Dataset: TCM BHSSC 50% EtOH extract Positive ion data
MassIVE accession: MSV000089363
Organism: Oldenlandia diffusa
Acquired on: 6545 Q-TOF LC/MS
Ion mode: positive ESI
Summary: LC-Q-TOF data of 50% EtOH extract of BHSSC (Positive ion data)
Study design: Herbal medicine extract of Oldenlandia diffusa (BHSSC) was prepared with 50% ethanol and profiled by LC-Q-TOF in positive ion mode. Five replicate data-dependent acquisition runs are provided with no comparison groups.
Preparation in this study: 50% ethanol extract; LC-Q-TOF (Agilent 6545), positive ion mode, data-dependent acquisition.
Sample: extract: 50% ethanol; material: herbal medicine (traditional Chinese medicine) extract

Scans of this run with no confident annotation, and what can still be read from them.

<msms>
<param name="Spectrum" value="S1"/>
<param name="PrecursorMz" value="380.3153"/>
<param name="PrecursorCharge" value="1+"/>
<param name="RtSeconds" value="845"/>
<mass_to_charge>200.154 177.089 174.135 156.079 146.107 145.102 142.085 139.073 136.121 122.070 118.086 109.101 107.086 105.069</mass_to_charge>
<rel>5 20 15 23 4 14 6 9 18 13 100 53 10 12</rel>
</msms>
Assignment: Tentatively the lipid FA 18:2 amide of norvaline (C23H41NO3, [M+H]+).
Assigned peaks: m/z 105.069 C8H9+ | m/z 107.086 C8H11+ | m/z 109.101 C8H13+ | m/z 118.086 C5H12NO2+ | m/z 142.085 C7H12NO2+ | m/z 145.102 C11H13+ | m/z 156.079 C11H10N+ | m/z 177.089 C11H13O2+

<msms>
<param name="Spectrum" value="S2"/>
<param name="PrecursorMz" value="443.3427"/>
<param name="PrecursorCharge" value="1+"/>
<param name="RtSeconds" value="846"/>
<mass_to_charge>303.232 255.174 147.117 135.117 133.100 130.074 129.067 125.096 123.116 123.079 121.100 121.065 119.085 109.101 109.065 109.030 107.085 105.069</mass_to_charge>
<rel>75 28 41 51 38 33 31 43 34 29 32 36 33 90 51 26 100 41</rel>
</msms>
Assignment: Small ions: 147.117 C11H15+, 135.117 C10H15+, 123.116 C9H15+, 109.101 C8H13+, 107.085 C8H11+.

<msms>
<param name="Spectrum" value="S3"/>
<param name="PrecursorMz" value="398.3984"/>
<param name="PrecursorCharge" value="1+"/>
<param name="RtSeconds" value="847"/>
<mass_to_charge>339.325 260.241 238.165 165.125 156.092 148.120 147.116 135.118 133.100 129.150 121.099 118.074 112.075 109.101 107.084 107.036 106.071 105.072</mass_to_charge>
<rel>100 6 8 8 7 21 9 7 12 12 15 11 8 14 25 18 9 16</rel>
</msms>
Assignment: Tentative formulas, best first: C25H52NO2+ 0.61. Top candidate: [M+H]+ of C25H51NO2. Assuming C25H52NO2+: assigned ions: 339.325 C22H43O2+, 165.125 C11H17O+, 147.116 C11H15+, 112.075 C6H10NO+, 109.101 C8H13+, 107.084 C8H11+. Losses from the precursor: C3H9N to 339.325.
